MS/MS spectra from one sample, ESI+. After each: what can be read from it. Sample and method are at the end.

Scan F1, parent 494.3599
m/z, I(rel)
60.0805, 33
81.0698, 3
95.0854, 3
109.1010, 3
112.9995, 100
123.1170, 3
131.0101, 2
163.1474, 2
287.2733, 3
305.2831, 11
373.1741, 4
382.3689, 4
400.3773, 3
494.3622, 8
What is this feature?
Ranked ion formulas (unconfirmed): C25H53NO6P+ 0.69. If right, neutral C25H52NO6P, [M+H]+. Under C25H53NO6P+: fragment formulas: 112.9995 CH6O4P+, 60.0805 C3H10N+. Eluted at 11.5 min.

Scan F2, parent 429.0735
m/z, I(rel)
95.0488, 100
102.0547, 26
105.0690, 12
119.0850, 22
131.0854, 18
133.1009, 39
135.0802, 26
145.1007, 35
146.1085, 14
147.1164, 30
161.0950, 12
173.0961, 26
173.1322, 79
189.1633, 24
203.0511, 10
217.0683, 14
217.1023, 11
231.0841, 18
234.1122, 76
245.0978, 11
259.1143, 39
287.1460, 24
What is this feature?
Fragments with one fitting formula: 173.1322 C13H17+, 147.1164 C11H15+, 145.1007 C11H13+, 135.0802 C9H11O+, 133.1009 C10H13+, 131.0854 C10H11+, 119.0850 C9H11+, 102.0547 C4H8NO2+, 95.0488 C6H7O+. Eluted at 11.8 min.

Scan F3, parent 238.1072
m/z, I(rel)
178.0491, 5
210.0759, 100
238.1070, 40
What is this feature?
C12H16NO4+; most likely C12H15NO4 as [M+H]+. No structure assigned. Eluted at 12.0 min.
Fragment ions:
238.1070: C12H16NO4+ precursor
210.0759: C10H12NO4+
178.0491: C9H8NO3+

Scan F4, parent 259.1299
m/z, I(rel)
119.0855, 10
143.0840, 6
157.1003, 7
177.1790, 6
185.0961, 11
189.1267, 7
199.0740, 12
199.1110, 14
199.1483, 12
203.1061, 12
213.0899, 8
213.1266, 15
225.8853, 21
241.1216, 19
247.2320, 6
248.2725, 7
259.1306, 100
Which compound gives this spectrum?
Ion formula C14H20NaO3+; adduct and structure open. This ion alone may not settle the call. Eluted at 12.3 min.

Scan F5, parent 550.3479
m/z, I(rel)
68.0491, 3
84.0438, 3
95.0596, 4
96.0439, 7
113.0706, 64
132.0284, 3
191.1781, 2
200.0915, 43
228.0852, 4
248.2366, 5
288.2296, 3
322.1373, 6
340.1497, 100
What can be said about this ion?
Fragments with one fitting formula: 113.0706 C5H9N2O+, 96.0439 C5H6NO+. Ranked ion formulas (unconfirmed): C29H48N3O7+ 0.34. Eluted at 12.6 min.

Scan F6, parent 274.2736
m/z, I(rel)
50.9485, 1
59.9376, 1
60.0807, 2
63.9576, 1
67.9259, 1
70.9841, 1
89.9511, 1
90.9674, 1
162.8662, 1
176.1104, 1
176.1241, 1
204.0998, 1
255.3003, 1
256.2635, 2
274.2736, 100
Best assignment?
Ion formula C16H36NO2+; adduct and structure open. Eluted at 12.7 min.

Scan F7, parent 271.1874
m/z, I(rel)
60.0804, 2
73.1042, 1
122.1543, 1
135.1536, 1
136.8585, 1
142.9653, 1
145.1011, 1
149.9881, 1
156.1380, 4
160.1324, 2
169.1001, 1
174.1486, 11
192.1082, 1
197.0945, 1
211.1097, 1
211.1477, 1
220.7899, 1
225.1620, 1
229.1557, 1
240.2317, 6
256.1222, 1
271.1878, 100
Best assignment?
Fragments with one fitting formula: 60.0804 C3H10N+. Eluted at 12.8 min.

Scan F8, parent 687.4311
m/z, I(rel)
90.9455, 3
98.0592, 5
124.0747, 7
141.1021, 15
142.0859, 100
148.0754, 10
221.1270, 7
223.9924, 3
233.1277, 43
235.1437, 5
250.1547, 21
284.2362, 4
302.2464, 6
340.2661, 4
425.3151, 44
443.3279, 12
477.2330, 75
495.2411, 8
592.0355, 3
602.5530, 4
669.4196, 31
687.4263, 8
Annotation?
Mass differences fit H2O to 669.4196. Fragments with one fitting formula: 142.0859 C7H12NO2+, 141.1021 C7H13N2O+. Eluted at 13.0 min.

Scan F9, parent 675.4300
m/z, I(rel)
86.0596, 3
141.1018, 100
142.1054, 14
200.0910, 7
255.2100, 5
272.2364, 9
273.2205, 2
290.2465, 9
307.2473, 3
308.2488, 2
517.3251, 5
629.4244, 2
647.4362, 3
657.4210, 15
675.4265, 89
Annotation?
Fragments with one fitting formula: 141.1018 C7H13N2O+. Ranked ion formulas (unconfirmed): C36H59N4O8+ 0.13. Eluted at 13.1 min.

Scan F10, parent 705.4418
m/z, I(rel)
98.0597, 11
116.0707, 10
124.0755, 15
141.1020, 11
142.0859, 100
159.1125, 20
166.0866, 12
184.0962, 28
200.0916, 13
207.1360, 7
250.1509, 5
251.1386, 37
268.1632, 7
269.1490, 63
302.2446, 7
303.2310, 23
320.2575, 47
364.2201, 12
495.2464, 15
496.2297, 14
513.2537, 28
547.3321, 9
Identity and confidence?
Fragments with one fitting formula: 159.1125 C7H15N2O2+, 142.0859 C7H12NO2+, 141.1020 C7H13N2O+, 124.0755 C7H10NO+, 116.0707 C5H10NO2+, 98.0597 C5H8NO+. Ranked ion formulas (unconfirmed): C37H61N4O9+ 0.14. Eluted at 13.2 min.

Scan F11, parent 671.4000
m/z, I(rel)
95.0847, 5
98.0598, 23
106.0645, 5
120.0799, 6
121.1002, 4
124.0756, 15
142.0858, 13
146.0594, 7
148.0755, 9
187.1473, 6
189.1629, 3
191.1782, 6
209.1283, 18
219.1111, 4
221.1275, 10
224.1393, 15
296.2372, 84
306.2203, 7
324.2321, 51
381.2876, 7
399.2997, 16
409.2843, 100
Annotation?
Fragments with one fitting formula: 142.0858 C7H12NO2+, 124.0756 C7H10NO+, 106.0645 C7H8N+, 98.0598 C5H8NO+. Eluted at 13.3 min.

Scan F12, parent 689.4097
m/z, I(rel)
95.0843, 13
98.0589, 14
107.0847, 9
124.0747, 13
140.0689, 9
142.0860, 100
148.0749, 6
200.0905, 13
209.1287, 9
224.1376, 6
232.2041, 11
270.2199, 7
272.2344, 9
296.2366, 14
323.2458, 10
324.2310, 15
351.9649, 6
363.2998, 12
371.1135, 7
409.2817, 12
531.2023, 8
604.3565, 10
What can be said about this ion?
Fragments with one fitting formula: 148.0749 C9H10NO+, 142.0860 C7H12NO2+. Eluted at 14.0 min.

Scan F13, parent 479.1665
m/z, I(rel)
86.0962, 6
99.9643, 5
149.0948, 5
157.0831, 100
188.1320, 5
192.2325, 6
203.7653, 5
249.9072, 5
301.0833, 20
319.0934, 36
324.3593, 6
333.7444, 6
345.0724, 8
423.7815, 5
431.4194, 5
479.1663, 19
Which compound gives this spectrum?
Fragments with one fitting formula: 86.0962 C5H12N+. Eluted at 14.1 min.

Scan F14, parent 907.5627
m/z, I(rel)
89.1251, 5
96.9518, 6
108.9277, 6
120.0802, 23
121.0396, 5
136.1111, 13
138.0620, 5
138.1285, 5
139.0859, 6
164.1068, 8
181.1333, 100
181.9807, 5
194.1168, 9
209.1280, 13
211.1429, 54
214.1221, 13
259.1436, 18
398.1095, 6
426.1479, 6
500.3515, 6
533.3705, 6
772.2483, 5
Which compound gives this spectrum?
Fragments with one fitting formula: 164.1068 C10H14NO+, 139.0859 C7H11N2O+, 120.0802 C8H10N+. Possible markers: 120.0802 (phenylalanine immonium). Eluted at 14.5 min.

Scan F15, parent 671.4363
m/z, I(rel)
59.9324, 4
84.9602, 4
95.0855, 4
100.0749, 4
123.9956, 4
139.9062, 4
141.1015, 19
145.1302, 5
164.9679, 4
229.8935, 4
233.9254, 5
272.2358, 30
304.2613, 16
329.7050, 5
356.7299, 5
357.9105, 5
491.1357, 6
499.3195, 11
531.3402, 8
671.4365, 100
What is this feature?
Fragments with one fitting formula: 141.1015 C7H13N2O+, 95.0855 C7H11+. Eluted at 14.8 min.

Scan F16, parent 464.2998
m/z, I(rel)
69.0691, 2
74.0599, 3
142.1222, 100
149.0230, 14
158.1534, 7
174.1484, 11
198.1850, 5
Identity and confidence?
Tentative composition C26H42NO6+. Eluted at 14.9 min.
Fragment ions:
198.1850: C12H24NO+
174.1484: C9H20NO2+
158.1534: C9H20NO+
149.0230: C8H5O3+
142.1222: C8H16NO+

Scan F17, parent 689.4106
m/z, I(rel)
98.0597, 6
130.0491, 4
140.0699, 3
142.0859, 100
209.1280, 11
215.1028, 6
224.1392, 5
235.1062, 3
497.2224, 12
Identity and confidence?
Fragments with one fitting formula: 142.0859 C7H12NO2+, 98.0597 C5H8NO+. Eluted at 15.0 min.

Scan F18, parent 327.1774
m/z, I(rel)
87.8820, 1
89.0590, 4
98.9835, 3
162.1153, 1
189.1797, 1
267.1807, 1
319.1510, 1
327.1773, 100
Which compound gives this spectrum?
Tentative composition C15H28NaO6+. This ion alone may not settle the call. Eluted at 15.1 min.
Fragment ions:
327.1773: C15H28NaO6+ precursor
89.0590: C4H9O2+

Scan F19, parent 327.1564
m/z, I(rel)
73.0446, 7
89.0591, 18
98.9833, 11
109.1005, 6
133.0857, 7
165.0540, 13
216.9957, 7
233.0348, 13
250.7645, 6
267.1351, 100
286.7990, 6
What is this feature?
Tentative composition C18H24NaO4+. Eluted at 16.1 min.
Fragment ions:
267.1351: C16H20NaO2+
165.0540: C9H9O3+
109.1005: C8H13+

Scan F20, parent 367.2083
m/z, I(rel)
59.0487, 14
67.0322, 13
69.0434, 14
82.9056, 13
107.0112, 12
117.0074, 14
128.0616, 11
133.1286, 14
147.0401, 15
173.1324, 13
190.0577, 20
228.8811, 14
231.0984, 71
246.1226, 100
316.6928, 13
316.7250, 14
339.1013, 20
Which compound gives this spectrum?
Fragments with one fitting formula: 173.1324 C13H17+, 59.0487 C3H7O+. Eluted at 16.4 min.

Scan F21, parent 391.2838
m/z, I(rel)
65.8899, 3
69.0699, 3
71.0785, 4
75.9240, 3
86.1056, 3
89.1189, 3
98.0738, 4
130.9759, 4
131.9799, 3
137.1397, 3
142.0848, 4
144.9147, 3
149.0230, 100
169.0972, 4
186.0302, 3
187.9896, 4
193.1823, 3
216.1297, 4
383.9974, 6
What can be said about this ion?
[M+H]+ of C24H38O4; a weak lead is Dioctyl Phthalate, CCCCCCCCOC(=O)c1ccccc1C(=O)OCCCCCCCC or something close to it. Eluted at 16.4 min.
Fragment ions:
149.0230: C8H5O3+
Possible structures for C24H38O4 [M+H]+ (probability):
Dioctyl Phthalate, CCCCCCCCOC(=O)c1ccccc1C(=O)OCCCCCCCC (0.06)
Diisooctyl phthalate, CC(C)CCCCCOC(=O)c1ccccc1C(=O)OCCCCCC(C)C (0.06)
none of these (0.88)

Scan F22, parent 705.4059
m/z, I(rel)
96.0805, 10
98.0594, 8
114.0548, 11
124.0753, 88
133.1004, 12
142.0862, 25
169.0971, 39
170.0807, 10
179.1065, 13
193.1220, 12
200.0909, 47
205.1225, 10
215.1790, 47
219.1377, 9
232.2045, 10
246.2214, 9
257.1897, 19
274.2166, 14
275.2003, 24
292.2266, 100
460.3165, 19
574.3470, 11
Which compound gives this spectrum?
Fragments with one fitting formula: 170.0807 C8H12NO3+, 169.0971 C8H13N2O2+, 142.0862 C7H12NO2+, 133.1004 C10H13+, 124.0753 C7H10NO+, 114.0548 C5H8NO2+, 98.0594 C5H8NO+, 96.0805 C6H10N+. Ranked ion formulas (unconfirmed): C36H57N4O10+ 0.11. Eluted at 16.5 min.

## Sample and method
Source given for the study: environmental samples
Acquired on: Q Exactive
Preparation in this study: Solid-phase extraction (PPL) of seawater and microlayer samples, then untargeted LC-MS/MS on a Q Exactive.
Sample metadata: extract: solid-phase extraction (PPL); material: sea surface microlayer; setting: seaspray mesocosm
Study: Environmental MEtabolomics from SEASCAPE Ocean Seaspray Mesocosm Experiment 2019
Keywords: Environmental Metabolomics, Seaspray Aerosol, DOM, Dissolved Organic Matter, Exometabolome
